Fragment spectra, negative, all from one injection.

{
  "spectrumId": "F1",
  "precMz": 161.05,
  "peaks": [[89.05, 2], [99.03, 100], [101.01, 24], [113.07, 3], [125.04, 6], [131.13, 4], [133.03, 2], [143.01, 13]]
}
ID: Tentative composition C6H9O5-. This scan alone may not settle the call. Retention time: 753 s. Collision energy 35.

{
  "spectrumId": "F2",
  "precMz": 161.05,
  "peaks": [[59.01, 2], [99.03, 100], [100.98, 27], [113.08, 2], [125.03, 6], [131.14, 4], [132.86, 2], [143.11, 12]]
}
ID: Tentative composition C6H9O5-. This scan alone may not settle the call. Retention time: 754 s. Collision energy 35.

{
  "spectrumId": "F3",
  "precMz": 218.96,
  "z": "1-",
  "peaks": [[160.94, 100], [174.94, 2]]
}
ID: The ion is C8H5Cl2O3-. This scan alone may not settle the call. Retention time: 779 s. Collision energy 35.

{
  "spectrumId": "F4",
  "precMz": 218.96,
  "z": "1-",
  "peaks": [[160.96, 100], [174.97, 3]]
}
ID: Tentative composition C8H5Cl2O3-. Retention time: 784 s. Collision energy 35.

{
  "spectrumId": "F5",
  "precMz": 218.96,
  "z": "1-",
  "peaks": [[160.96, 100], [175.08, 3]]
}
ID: Tentative composition C8H5Cl2O3-. Retention time: 813 s. Collision energy 35.

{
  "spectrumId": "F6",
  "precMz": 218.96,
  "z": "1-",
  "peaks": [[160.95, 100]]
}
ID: The ion is C8H5Cl2O3-. This scan alone may not settle the call. Retention time: 816 s. Collision energy 35.

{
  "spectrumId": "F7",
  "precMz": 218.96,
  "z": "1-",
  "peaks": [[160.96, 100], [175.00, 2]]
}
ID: Ion C8H5Cl2O3-, likely [M-H]- of C8H6Cl2O3; structure open. (p = 0.89). Retention time: 820 s. Collision energy 35.
Structure candidates for C8H6Cl2O3 [M-H]-, most likely first: 2,4-Dichlorophenoxyacetic acid, O=C(O)COc1ccc(Cl)cc1Cl (32%); 3,4-dichlorophenoxyacetic acid, O=C(O)COc1ccc(Cl)c(Cl)c1 (14%); 2,6-Dichlorophenoxyacetic acid, O=C(O)COc1c(Cl)cccc1Cl (3%); other (51%)

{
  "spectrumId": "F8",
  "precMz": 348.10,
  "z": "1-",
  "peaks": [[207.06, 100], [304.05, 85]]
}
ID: [M-H]- of C16H19N3O4S; a weak lead is Ampicillin, CC1(C)SC2C(NC(=O)C(N)c3ccccc3)C(=O)N2C1C(=O)O or something close to it. (p = 0.64). Retention time: 828 s. Collision energy 35.
Structure candidates for C16H19N3O4S [M-H]-, most likely first: Ampicillin, CC1(C)SC2C(NC(=O)C(N)c3ccccc3)C(=O)N2C1C(=O)O (32%); Penicillin T, CC1(C)SC2C(NC(=O)Cc3ccc(N)cc3)C(=O)N2C1C(=O)O (3%); other (65%)

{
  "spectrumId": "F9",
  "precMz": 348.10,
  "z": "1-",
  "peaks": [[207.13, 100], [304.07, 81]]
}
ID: Tentative composition C16H18N3O4S-. This scan alone may not settle the call. Retention time: 831 s. Collision energy 35.

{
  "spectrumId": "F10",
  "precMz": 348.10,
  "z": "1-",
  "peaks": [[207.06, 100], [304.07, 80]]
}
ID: [M-H]- of C16H19N3O4S; a weak lead is Ampicillin, CC1(C)SC2C(NC(=O)C(N)c3ccccc3)C(=O)N2C1C(=O)O or something close to it. This scan alone may not settle the call. (p = 0.56). Retention time: 833 s. Collision energy 35.
Structure candidates for C16H19N3O4S [M-H]-, most likely first: Ampicillin, CC1(C)SC2C(NC(=O)C(N)c3ccccc3)C(=O)N2C1C(=O)O (56%); CC1(C)SC2CN(NC(=O)Cc3ccccc3)C(=O)N2C1C(=O)O (6%); Penicillin T, CC1(C)SC2C(NC(=O)Cc3ccc(N)cc3)C(=O)N2C1C(=O)O (6%); cephradine, CC1=C(C(=O)O)N2C(=O)C(NC(=O)C(N)C3=CCC=CC3)C2SC1 (4%); other (28%)

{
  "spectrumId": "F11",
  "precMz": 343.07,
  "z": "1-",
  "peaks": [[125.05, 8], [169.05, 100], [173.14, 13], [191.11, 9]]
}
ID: Tentative composition C14H15O10-. This scan alone may not settle the call. Retention time: 844 s. Collision energy 35.

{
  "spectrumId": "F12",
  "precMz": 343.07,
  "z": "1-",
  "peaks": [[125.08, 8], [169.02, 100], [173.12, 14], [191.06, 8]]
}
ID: Tentative composition C14H15O10-. This scan alone may not settle the call. Retention time: 845 s. Collision energy 35.

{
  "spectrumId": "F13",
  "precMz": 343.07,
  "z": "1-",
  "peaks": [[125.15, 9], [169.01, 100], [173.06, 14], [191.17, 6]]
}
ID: Tentative composition C14H15O10-. This scan alone may not settle the call. Retention time: 847 s. Collision energy 35.

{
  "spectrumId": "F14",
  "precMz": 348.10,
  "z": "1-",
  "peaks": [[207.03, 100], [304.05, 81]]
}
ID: [M-H]- of C16H19N3O4S; a weak lead is Ampicillin, CC1(C)SC2C(NC(=O)C(N)c3ccccc3)C(=O)N2C1C(=O)O or something close to it. This scan alone may not settle the call. (p = 0.56). Retention time: 847 s. Collision energy 35.
Structure candidates for C16H19N3O4S [M-H]-, most likely first: Ampicillin, CC1(C)SC2C(NC(=O)C(N)c3ccccc3)C(=O)N2C1C(=O)O (56%); CC1(C)SC2CN(NC(=O)Cc3ccccc3)C(=O)N2C1C(=O)O (6%); Penicillin T, CC1(C)SC2C(NC(=O)Cc3ccc(N)cc3)C(=O)N2C1C(=O)O (6%); cephradine, CC1=C(C(=O)O)N2C(=O)C(NC(=O)C(N)C3=CCC=CC3)C2SC1 (4%); other (28%)

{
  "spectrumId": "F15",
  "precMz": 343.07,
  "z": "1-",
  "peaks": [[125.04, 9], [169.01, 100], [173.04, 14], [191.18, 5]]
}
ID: Tentative composition C14H15O10-. This scan alone may not settle the call. Retention time: 849 s. Collision energy 35.

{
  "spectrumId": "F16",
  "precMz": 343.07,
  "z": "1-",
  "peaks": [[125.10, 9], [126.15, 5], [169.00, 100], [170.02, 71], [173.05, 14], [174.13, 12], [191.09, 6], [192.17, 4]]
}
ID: Tentative composition C14H15O10-. This scan alone may not settle the call. (p = 0.88). Retention time: 849 s. Collision energy 35.
Structure candidates for C14H16O10 [M-H]-, most likely first: Theogallin, O=C(OC1CC(O)(C(=O)O)CC(O)C1O)c1cc(O)c(O)c(O)c1 (21%); 4-O-Galloylquinic acid, O=C(OC1C(O)CC(O)(C(=O)O)CC1O)c1cc(O)c(O)c(O)c1 (3%); other (76%)

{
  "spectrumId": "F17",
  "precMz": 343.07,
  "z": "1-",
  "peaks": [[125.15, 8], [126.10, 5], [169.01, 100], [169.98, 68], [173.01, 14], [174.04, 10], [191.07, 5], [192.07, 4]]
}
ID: Tentatively Theogallin, O=C(OC1CC(O)(C(=O)O)CC(O)C1O)c1cc(O)c(O)c(O)c1 (C14H16O10, [M-H]-). (p = 0.56). Retention time: 851 s. Collision energy 35.
Structure candidates for C14H16O10 [M-H]-, most likely first: Theogallin, O=C(OC1CC(O)(C(=O)O)CC(O)C1O)c1cc(O)c(O)c(O)c1 (56%); other (44%)

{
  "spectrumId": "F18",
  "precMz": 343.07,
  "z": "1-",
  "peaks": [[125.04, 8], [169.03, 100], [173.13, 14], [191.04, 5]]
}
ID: Tentative composition C14H15O10-. This scan alone may not settle the call. (p = 0.88). Retention time: 852 s. Collision energy 35.
Structure candidates for C14H16O10 [M-H]-, most likely first: Theogallin, O=C(OC1CC(O)(C(=O)O)CC(O)C1O)c1cc(O)c(O)c(O)c1 (21%); 4-O-Galloylquinic acid, O=C(OC1C(O)CC(O)(C(=O)O)CC1O)c1cc(O)c(O)c(O)c1 (3%); other (76%)

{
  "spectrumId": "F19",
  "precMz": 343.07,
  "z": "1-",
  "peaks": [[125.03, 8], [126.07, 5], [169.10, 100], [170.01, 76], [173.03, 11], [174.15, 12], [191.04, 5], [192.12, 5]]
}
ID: Tentative composition C14H15O10-. This scan alone may not settle the call. Retention time: 853 s. Collision energy 35.

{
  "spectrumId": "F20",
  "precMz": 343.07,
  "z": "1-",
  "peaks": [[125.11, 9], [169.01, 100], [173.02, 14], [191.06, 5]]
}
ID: Tentative composition C14H15O10-. This scan alone may not settle the call. Retention time: 854 s. Collision energy 35.

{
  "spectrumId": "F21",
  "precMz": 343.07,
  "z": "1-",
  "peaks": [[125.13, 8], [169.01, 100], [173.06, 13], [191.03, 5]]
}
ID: Tentative composition C14H15O10-. This scan alone may not settle the call. Retention time: 856 s. Collision energy 35.

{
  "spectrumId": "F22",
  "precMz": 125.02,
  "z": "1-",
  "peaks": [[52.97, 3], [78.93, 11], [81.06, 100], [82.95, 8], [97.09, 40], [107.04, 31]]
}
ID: The ion is C6H5O3-. This scan alone may not settle the call. Retention time: 856 s. Collision energy 35.

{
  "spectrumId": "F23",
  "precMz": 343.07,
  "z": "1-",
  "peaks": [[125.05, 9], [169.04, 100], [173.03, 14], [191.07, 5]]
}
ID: Tentative composition C14H15O10-. This scan alone may not settle the call. Retention time: 858 s. Collision energy 35.

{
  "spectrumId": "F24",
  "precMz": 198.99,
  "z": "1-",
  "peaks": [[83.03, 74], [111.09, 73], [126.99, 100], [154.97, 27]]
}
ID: Tentative composition C7H3O7-. This scan alone may not settle the call. Retention time: 859 s. Collision energy 35.

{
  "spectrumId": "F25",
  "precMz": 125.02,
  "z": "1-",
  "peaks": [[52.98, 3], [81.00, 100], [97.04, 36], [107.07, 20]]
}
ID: Tentative composition C6H5O3-. (p = 0.89). Retention time: 859 s. Collision energy 35.

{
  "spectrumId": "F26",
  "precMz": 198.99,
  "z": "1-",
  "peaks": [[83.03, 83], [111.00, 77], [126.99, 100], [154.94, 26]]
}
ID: Tentative composition C7H3O7-. This scan alone may not settle the call. Retention time: 861 s. Collision energy 35.

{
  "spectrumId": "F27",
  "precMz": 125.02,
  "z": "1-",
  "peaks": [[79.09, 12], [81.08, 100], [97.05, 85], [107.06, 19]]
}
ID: Tentative composition C6H5O3-. This scan alone may not settle the call. Retention time: 861 s. Collision energy 35.

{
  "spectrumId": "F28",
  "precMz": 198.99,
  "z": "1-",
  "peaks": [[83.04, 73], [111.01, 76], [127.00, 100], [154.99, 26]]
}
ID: Ion C7H3O7-, likely [M-H]- of C7H4O7; structure open. Retention time: 864 s. Collision energy 35.

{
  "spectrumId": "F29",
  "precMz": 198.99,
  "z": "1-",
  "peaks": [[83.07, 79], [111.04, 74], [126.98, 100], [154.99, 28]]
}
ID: Tentative composition C7H3O7-. This scan alone may not settle the call. Retention time: 865 s. Collision energy 35.

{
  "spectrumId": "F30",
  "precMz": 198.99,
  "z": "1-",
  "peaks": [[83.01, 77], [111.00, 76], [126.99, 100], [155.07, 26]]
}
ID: The ion is C7H3O7-. Retention time: 867 s. Collision energy 35.

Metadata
Listed for the study as a whole: Jatropha curcas, blank sample
Acquired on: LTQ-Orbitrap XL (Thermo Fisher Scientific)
Sample: isolate: KDRI2022_SE15_JC0001; tissue: fruit; organism: Jatropha curcas; dev stage: stage 1 (female flower-buds)
Dataset: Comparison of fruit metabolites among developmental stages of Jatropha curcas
